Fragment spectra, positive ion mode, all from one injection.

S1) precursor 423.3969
(95.0853 198) <C7H11+>
(109.1012 243) <C8H13+>
(123.1166 230) <C9H15+>
(149.1310 289) <C11H17+>
(191.1784 255) <C14H23+>
(203.1811 306) <C15H23+>
(205.1951 420) <C15H25+>
(217.1952 327) <C16H25+>
(219.2091 215) <C16H27+>
(423.3980 999) <C31H51+ precursor>
Call: Ion formula probably C31H51+. A better scan would help confirm this. Estimated probability 0.80. Retention 996 s.

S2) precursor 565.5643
(281.2949 275) <C18H37N2+>
(282.2787 338) <C18H36NO+>
(299.3060 500) <C18H39N2O+>
(300.3072 155)
(309.3259 260) <C20H41N2+>
(310.3093 235) <C20H40NO+>
(327.3342 437) <C20H43N2O+>
(328.3376 115)
(547.4389 52)
(565.5668 999) <C36H73N2O2+ precursor>
Call: Likely N-[2-(hexadecanoylamino)ethyl]octadecanamide, CCCCCCCCCCCCCCCCCC(=O)NCCNC(=O)CCCCCCCCCCCCCCC or a close isomer (C36H72N2O2, [M+H]+). Estimated probability 0.70. Retention 997 s.
Structure candidates for C36H72N2O2 [M+H]+, most likely first: N-[2-(hexadecanoylamino)ethyl]octadecanamide, CCCCCCCCCCCCCCCCCC(=O)NCCNC(=O)CCCCCCCCCCCCCCC 70% | something else 30%

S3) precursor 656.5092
(151.0745 27)
(179.0697 47) <C10H11O3+>
(197.0804 69) <C10H13O4+>
(207.0635 29)
(225.0756 999) <C11H13O5+>
(226.0787 141)
(337.1995 77) <C19H29O5+>
(355.2103 39)
(467.3363 213) <C27H47O6+>
(468.3397 70)
Call: C37H70NO8+; most likely C37H66O8 as [M+NH4]+. No structure assigned. A better scan would help confirm this. Estimated probability 0.77. Retention 999 s.

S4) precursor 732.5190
(173.1322 571) <C13H17+>
(174.1345 87)
(255.2097 593) <C19H27+>
(256.2128 113)
(327.2313 999) <C22H31O2+>
(328.2354 242)
(433.2949 55) <C26H41O5+>
(715.4929 63) <C46H67O6+>
(716.4979 32)
(732.5210 118) <C46H70NO6+ precursor>
Call: [M+NH4]+ of C46H66O6; best candidate, uncertain: CC(C)c1ccc2c(c1)CCC1C(C)(C(=O)OCCOCCOCCOC(=O)C3(C)CCCC4(C)c5ccc(C(C)C)cc5CCC34)CCCC21C. Likely class: Prenol lipids. A better scan would help confirm this. Estimated probability 0.55. Retention 1001 s.
Structure candidates for C46H66O6 [M+NH4]+, most likely first: CC(C)c1ccc2c(c1)CCC1C(C)(C(=O)OCCOCCOCCOC(=O)C3(C)CCCC4(C)c5ccc(C(C)C)cc5CCC34)CCCC21C 55% | something else 45%

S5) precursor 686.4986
(83.0513 27)
(225.1264 29)
(267.1735 83) <C19H23O+>
(277.1574 57) <C20H21O+>
(285.1848 37)
(295.1675 265) <C20H23O2+>
(296.1714 57)
(313.1790 999) <C20H25O3+>
(314.1826 223)
(410.3869 27)
Call: C41H68NO7+; most likely C41H64O7 as [M+NH4]+. No structure assigned. Likely class: Prenol lipids. Estimated probability 0.86. Retention 1001 s.

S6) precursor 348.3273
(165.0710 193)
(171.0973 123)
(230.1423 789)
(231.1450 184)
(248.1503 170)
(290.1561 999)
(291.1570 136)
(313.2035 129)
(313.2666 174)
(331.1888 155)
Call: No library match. No formula scored well. Retention 1008 s.

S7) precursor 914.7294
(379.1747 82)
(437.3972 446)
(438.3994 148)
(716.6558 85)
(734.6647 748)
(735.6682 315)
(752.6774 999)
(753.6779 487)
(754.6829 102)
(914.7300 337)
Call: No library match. No formula scored well. Losses from the precursor: C6H10O5 to 752.6774, C6H12O6 to 734.6647. Retention 1011 s.

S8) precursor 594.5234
(95.0873 433)
(105.0695 483) <C8H9+>
(121.0995 730) <C9H13+>
(123.1161 540) <C9H15+>
(135.1170 453) <C10H15+>
(147.1165 444) <C11H15+>
(149.1320 867) <C11H17+>
(161.1322 999) <C12H17+>
(163.1476 710) <C12H19+>
(173.1310 431) <C13H17+>
Call: C40H68NO2+; most likely C40H64O2 as [M+NH4]+. No structure assigned. Estimated probability 0.79. Retention 1019 s.

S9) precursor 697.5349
(109.1023 267) <C8H13+>
(123.1148 146) <C9H15+>
(149.1337 160) <C11H17+>
(177.1629 275) <C13H21+>
(191.1780 648) <C14H23+>
(217.1918 148) <C11H25N2O2+>
(407.3583 164) <C25H47N2O2+>
(409.3792 999) <C25H49N2O2+>
(410.3810 386)
(425.3806 183)
Call: Ion formula probably C39H73N2O8+. This ion alone may not settle the call. Estimated probability 0.90. Retention 1022 s.

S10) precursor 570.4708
(109.0656 60) <C7H9O+>
(181.0489 727) <C9H9O4+>
(182.0549 73)
(199.0597 999) <C9H11O5+>
(200.0625 96)
(253.1780 55) <C15H25O3+>
(271.1906 91) <C15H27O4+>
(311.1843 209) <C17H27O5+>
(312.1892 39)
(553.4417 36)
Call: C33H64NO6+; most likely C33H60O6 as [M+NH4]+. No structure assigned. Estimated probability 0.83. Retention 1023 s.
Structure candidates for C33H60O6 [M+NH4]+, most likely first: tris(2-ethylhexyl) cyclohexane-1,2,4-tricarboxylate, CCCCC(CC)COC(=O)C1CCC(C(=O)OCC(CC)CCCC)C(C(=O)OCC(CC)CCCC)C1 16% | tris(2-ethylhexyl) cyclohexane-1,2,3-tricarboxylate, CCCCC(CC)COC(=O)C1CCCC(C(=O)OCC(CC)CCCC)C1C(=O)OCC(CC)CCCC 9% | tris(2-ethylhexyl) cyclohexane-1,3,5-tricarboxylate, CCCCC(CC)COC(=O)C1CC(C(=O)OCC(CC)CCCC)CC(C(=O)OCC(CC)CCCC)C1 7% | trioctyl cyclohexane-1,3,5-tricarboxylate, CCCCCCCCOC(=O)C1CC(C(=O)OCCCCCCCC)CC(C(=O)OCCCCCCCC)C1 6% | tris(6-methylheptyl) cyclohexane-1,2,3-tricarboxylate, CC(C)CCCCCOC(=O)C1CCCC(C(=O)OCCCCCC(C)C)C1C(=O)OCCCCCC(C)C 5% | something else 57%

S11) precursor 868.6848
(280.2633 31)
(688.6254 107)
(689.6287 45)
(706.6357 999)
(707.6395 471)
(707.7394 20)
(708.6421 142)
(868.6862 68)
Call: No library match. No formula scored well. Losses from the precursor: C6H10O5 to 706.6357, C6H12O6 to 688.6254. Retention 1024 s.

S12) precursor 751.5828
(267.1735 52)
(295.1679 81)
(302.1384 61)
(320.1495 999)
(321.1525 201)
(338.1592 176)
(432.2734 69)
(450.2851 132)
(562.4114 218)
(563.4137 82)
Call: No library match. Formula candidates: C43H79N2O8+, score 0.16. Retention 1028 s.

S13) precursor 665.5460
(121.0654 37)
(174.1267 49) <C12H16N+>
(204.1381 295) <C13H18NO+>
(205.1412 42)
(276.1227 999) <C15H18NO4+>
(277.1252 186)
(294.1334 766) <C15H20NO5+>
(295.1352 130)
(406.2584 149)
(518.3834 37)
Call: Ion formula probably C39H73N2O6+. Estimated probability 0.51. Retention 1030 s.

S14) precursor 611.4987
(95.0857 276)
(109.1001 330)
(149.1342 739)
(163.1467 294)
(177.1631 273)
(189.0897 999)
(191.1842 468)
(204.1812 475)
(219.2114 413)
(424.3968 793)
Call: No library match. No formula scored well. Retention 1030 s.

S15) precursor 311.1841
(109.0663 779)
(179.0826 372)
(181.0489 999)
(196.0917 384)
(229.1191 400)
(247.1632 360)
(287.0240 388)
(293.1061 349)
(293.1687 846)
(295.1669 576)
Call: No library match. No formula scored well. Fragments with one fitting formula: 109.0663 C7H9O+. Retention 1032 s.

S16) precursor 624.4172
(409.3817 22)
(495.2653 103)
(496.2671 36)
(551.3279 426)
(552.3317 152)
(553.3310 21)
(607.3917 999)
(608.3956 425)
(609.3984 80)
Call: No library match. Formula candidates: C33H58N3O8+, score 0.19. Losses from the precursor: NH3 to 607.3917. Retention 1032 s.

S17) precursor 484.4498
(109.1012 768) <C8H13+>
(137.1313 440) <C10H17+>
(149.1311 821) <C11H17+>
(163.1497 858) <C12H19+>
(177.1620 507) <C13H21+>
(191.1760 477)
(227.1670 839)
(467.4226 756) <C33H55O+>
(482.5460 484)
(484.4460 999) <C33H58NO+ precursor>
Call: Ion formula probably C33H58NO+. This ion alone may not settle the call. Estimated probability 0.69. Retention 1034 s.

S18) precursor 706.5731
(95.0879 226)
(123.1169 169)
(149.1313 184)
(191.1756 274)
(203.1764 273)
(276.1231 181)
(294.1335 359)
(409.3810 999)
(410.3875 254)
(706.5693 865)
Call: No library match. No formula scored well. Retention 1035 s.

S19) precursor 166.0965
(83.0691 23)
(97.0320 24)
(106.0309 24)
(121.0863 29)
(124.0864 961) <C6H10N3+>
(125.0805 185)
(148.0839 101)
(149.0806 66)
(149.0867 51)
(166.0968 999) <C8H12N3O+ precursor>
Call: C8H12N3O+; most likely C8H11N3O as [M+H]+. No structure assigned. A better scan would help confirm this. Estimated probability 0.74. Retention 1036 s.
Structure candidates for C8H11N3O [M+H]+, most likely first: N-(2,5-dimethylpyrimidin-4-yl)acetamide, CC(=O)Nc1nc(C)ncc1C (in silico) 6% | N-(2,6-dimethylpyrimidin-4-yl)acetamide, CC(=O)Nc1cc(C)nc(C)n1 (in silico) 4% | N-(4,6-dimethylpyrimidin-2-yl)acetamide, CC(=O)Nc1nc(C)cc(C)n1 4% | something else 86%

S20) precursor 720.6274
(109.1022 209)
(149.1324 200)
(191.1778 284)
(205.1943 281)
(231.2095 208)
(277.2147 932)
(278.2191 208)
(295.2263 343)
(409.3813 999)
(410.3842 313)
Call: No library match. No formula scored well. Fragments with one fitting formula: 109.1022 C8H13+. Retention 1039 s.

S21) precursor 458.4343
(149.1319 195) <C11H17+>
(163.1473 263) <C12H19+>
(189.1626 163) <C14H21+>
(191.1791 999) <C14H23+>
(203.1784 208) <C15H23+>
(219.2100 202) <C16H27+>
(233.2254 176) <C17H29+>
(423.3986 636) <C31H51+>
(424.4019 229)
(441.4085 373) <C31H53O+>
Call: Ion formula C31H56NO+; adduct and structure open. A better scan would help confirm this. Estimated probability 0.95. Retention 1039 s.

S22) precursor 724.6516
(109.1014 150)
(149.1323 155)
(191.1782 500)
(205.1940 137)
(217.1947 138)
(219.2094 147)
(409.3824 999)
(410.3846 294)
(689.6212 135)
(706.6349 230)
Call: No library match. No formula scored well. Losses from the precursor: H2O to 706.6349. Retention 1042 s.

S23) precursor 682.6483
(109.1018 89) <C8H13+>
(149.1317 132) <C11H17+>
(163.1475 75) <C12H19+>
(177.1630 138) <C13H21+>
(191.1790 362) <C14H23+>
(203.1790 128) <C15H23+>
(205.1939 204) <C15H25+>
(217.1939 168) <C16H25+>
(409.3821 999) <C30H49+>
(410.3848 410)
Call: C46H84NO2+; most likely C46H80O2 as [M+NH4]+. No structure assigned. A better scan would help confirm this. Estimated probability 0.87. Retention 1045 s.

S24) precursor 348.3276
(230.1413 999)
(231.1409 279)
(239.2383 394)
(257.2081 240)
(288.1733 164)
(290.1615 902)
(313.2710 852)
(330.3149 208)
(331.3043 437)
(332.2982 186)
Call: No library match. No formula scored well. Losses from the precursor: H2O to 330.3149. Retention 1045 s.

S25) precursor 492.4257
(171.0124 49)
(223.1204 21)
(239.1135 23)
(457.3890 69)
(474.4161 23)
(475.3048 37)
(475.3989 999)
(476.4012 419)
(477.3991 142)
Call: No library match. Formula candidates: C27H58NO6+, score 0.83. Under C27H58NO6+: assigned ions: 475.3989 C27H55O6+, 457.3890 C27H53O5+. Losses from the precursor: NH3 to 475.3989. Retention 1045 s.

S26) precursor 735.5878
(279.1317 72) <C14H19N2O4+>
(391.2581 620)
(392.2628 147)
(409.2701 178) <C22H37N2O5+>
(521.3943 999) <C30H53N2O5+>
(522.3964 332)
(605.4522 201) <C35H61N2O6+>
(606.4587 62)
(623.4642 69) <C35H63N2O7+>
(735.5870 532) <C43H79N2O7+ precursor>
Call: Ion formula probably C43H79N2O7+. Estimated probability 0.70. Retention 1046 s.

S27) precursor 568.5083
(81.0719 620)
(95.0856 769) <C7H11+>
(109.1022 655) <C8H13+>
(121.1018 694) <C9H13+>
(123.1179 546) <C9H15+>
(135.1161 758) <C10H15+>
(149.1308 999) <C11H17+>
(181.0506 705)
(189.1626 563) <C14H21+>
(199.0590 679)
Call: Ion formula probably C38H66NO2+. Estimated probability 0.58. Retention 1046 s.

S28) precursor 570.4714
(109.0654 137) <C7H9O+>
(113.1328 67) <C8H17+>
(181.0484 844) <C9H9O4+>
(182.0510 67)
(199.0587 999) <C9H11O5+>
(200.0617 126)
(311.1820 273)
(312.1896 66)
(423.3083 24)
(553.4406 45) <C33H61O6+>
Call: C33H64NO6+; most likely C33H60O6 as [M+NH4]+. No structure assigned. Estimated probability 0.83. Retention 1051 s.
Structure candidates for C33H60O6 [M+NH4]+, most likely first: tris(2-ethylhexyl) cyclohexane-1,2,4-tricarboxylate, CCCCC(CC)COC(=O)C1CCC(C(=O)OCC(CC)CCCC)C(C(=O)OCC(CC)CCCC)C1 16% | tris(2-ethylhexyl) cyclohexane-1,2,3-tricarboxylate, CCCCC(CC)COC(=O)C1CCCC(C(=O)OCC(CC)CCCC)C1C(=O)OCC(CC)CCCC 9% | tris(2-ethylhexyl) cyclohexane-1,3,5-tricarboxylate, CCCCC(CC)COC(=O)C1CC(C(=O)OCC(CC)CCCC)CC(C(=O)OCC(CC)CCCC)C1 7% | trioctyl cyclohexane-1,3,5-tricarboxylate, CCCCCCCCOC(=O)C1CC(C(=O)OCCCCCCCC)CC(C(=O)OCCCCCCCC)C1 6% | tris(6-methylheptyl) cyclohexane-1,2,3-tricarboxylate, CC(C)CCCCCOC(=O)C1CCCC(C(=O)OCCCCCC(C)C)C1C(=O)OCCCCCC(C)C 5% | something else 57%

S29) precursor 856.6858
(280.2633 37)
(311.1108 29)
(367.1686 23)
(676.6222 114) <C43H82NO4+>
(677.6241 47)
(694.6349 999) <C43H84NO5+>
(695.6377 488)
(696.6403 87)
(779.5643 24)
(856.6868 55) <C49H94NO10+ precursor>
Call: C49H94NO10+; most likely C49H93NO10 as [M+H]+. No structure assigned. Estimated probability 0.80. Retention 1052 s.
Structure candidates for C49H93NO10 [M+H]+, most likely first: gracilarioside, CCCCCCCCCCCCCCCCCCCCCCCC(O)C(=O)NC(COC1OC(CO)C(O)C(O)C1O)C(O)C(O)CC=CCCCCC1CC1CCCC 6% | something else 94%

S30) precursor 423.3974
(109.1024 210) <C8H13+>
(123.1159 210) <C9H15+>
(149.1322 325) <C11H17+>
(163.1466 241) <C12H19+>
(191.1783 275) <C14H23+>
(203.1789 265) <C15H23+>
(205.1934 466) <C15H25+>
(217.1944 284) <C16H25+>
(219.2088 200) <C16H27+>
(423.3968 999) <C31H51+ precursor>
Call: Ion formula probably C31H51+. Estimated probability 0.80. Retention 1052 s.

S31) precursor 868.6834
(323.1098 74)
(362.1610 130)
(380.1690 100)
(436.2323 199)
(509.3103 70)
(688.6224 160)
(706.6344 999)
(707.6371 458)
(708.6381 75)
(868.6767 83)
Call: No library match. No formula scored well. Losses from the precursor: C6H10O5 to 706.6344, C6H12O6 to 688.6224. Retention 1055 s.

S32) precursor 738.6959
(262.2510 121) <C18H32N+>
(263.2402 63)
(280.2636 294) <C18H34NO+>
(281.2634 61)
(298.2731 82) <C18H36NO2+>
(440.4457 45) <C28H58NO2+>
(702.6712 68) <C46H88NO3+>
(720.6897 402) <C46H90NO4+>
(721.6880 186)
(738.6981 999) <C46H92NO5+ precursor>
Call: C46H92NO5+; most likely C46H91NO5 as [M+H]+. No structure assigned. Estimated probability 0.84. Retention 1058 s.

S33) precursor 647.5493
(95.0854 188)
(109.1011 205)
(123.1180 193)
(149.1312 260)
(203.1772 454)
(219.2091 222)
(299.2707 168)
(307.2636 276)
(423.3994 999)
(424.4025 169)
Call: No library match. No formula scored well. Fragments with one fitting formula: 123.1180 C9H15+. Retention 1062 s.

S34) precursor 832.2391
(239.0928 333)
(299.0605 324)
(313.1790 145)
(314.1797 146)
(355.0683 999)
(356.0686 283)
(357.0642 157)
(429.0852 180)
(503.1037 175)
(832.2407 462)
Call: Likely siloxane background ion. Estimated probability 0.95. Retention 1064 s.

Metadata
Organism: Euphorbia segetalis
Instrument: Maxis II q-TOF
Preparation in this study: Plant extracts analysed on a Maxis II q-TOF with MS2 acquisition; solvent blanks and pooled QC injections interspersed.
Material: stem
Project: Various plant parts
Accession: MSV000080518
